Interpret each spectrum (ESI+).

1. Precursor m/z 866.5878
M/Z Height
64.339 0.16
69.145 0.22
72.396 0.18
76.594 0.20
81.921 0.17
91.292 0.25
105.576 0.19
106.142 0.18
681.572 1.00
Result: Best ion formula, uncertain: C48H85NO10P+. Much of the strong signal is not assigned to this ion.

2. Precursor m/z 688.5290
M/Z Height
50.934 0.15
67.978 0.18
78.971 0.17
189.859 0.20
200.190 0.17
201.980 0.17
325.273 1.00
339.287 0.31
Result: Best ion formula, uncertain: C38H75NO7P+.
Peak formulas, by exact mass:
339.287 = C21H39O3+
325.273 = C20H37O3+

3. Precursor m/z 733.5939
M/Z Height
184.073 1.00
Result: Likely the lipid PC O-33:1 (C41H82NO7P, [M+H]+). What was isolated is the M+1 isotope of that ion.

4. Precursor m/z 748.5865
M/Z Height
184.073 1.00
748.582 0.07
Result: C41H83NO8P+; most likely C41H82NO8P as [M+H]+. No structure assigned. A better scan would help confirm this.
Peak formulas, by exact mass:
748.582 = C41H83NO8P+ precursor
184.073 = C5H15NO4P+

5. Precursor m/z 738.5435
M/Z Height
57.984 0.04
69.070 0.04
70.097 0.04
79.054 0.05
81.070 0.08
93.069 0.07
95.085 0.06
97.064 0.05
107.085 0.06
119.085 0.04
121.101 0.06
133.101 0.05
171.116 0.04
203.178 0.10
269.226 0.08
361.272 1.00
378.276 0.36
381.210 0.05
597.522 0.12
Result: Best ion formula, uncertain: C42H77NO7P+.
Peak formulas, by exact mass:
597.522 = C40H69O3+
361.272 = C23H37O3+
269.226 = C20H29+
203.178 = C15H23+
171.116 = C13H15+
133.101 = C10H13+
121.101 = C9H13+
119.085 = C9H11+
107.085 = C8H11+
97.064 = C6H9O+
95.085 = C7H11+
93.069 = C7H9+
81.070 = C6H9+
79.054 = C6H7+
69.070 = C5H9+

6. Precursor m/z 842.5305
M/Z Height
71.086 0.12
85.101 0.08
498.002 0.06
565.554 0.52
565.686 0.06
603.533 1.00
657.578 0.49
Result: A weak lead: PS 37:1, C43H82NO10P, [M+K]+. Another ion of the same compound would help confirm this.
Peak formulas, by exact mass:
603.533 = C39H71O4+
565.554 = C37H73O3+
85.101 = C6H13+
71.086 = C5H11+

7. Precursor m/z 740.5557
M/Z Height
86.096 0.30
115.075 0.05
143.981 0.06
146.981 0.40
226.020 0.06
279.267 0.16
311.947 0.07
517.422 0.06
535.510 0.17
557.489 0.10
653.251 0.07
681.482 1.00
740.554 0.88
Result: A weak lead: PC O-32:1, C40H80NO7P, [M+Na]+.
Peak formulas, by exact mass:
740.554 = C40H80NNaO7P+ precursor
681.482 = C37H71NaO7P+
517.422 = C31H58NaO4+
279.267 = C19H35O+
146.981 = C2H5NaO4P+
143.981 = C2H4NNaO3P+
115.075 = C6H11O2+
86.096 = C5H12N+

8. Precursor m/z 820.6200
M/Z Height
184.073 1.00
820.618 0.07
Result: C48H87NO7P+; most likely C48H86NO7P as [M+H]+. No structure assigned.
Peak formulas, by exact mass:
820.618 = C48H87NO7P+ precursor
184.073 = C5H15NO4P+

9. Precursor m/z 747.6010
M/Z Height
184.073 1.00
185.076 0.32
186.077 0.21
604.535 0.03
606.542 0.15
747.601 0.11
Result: Candidate ion formulas, none certain: C41H84N2O7P+ (73% of fragment height).

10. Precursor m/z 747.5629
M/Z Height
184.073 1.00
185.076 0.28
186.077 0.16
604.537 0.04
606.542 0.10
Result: Best ion formula, uncertain: C40H80N2O8P+. Another ion of the same compound would help confirm this.
Peak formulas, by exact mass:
606.542 = C38H72NO4+
184.073 = C5H15NO4P+

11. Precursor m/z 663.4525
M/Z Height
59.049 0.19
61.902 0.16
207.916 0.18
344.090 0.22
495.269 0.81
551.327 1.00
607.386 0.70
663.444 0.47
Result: Ion formula C42H64O4P+; adduct and structure open. A better scan would help confirm this.

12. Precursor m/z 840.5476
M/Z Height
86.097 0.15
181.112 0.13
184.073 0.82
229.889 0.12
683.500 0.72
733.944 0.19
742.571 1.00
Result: Precursor loses H3PO4 to 742.571.

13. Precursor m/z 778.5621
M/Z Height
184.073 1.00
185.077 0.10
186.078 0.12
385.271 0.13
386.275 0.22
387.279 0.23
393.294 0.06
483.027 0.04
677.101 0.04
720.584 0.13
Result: Best ion formula, uncertain: C45H79NO7P+. What was isolated is the M+2 isotope of that ion.

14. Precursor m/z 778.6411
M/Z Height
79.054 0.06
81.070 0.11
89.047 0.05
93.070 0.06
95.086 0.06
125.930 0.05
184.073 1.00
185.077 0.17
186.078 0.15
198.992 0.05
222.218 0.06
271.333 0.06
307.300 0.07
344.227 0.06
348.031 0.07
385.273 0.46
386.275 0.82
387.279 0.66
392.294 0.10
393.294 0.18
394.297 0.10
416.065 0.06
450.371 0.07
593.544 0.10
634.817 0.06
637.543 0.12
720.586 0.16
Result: No annotation.

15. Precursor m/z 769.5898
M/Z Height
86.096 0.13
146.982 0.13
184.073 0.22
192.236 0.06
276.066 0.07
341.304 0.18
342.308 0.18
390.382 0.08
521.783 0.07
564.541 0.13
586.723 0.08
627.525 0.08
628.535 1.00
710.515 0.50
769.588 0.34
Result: Precursor loses C3H9N to 710.515.

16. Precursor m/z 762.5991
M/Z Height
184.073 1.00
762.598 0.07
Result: Best ion formula, uncertain: C42H85NO8P+.
Peak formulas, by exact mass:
762.598 = C42H85NO8P+ precursor
184.073 = C5H15NO4P+

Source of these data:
Sample origin: Homo sapiens
Acquired on: Thermo Q Exactive Orbitrap
Extract: butanol-methanol 1:1
Genotype: empty vector control
Strain: CWR22res
Material: prostate cancer cells
Sample metadata: chromatography: Reversed phase; Acquity CSH C18 (100 x 2.1mm, 1.7um); condition: CWR22res_EV
Project: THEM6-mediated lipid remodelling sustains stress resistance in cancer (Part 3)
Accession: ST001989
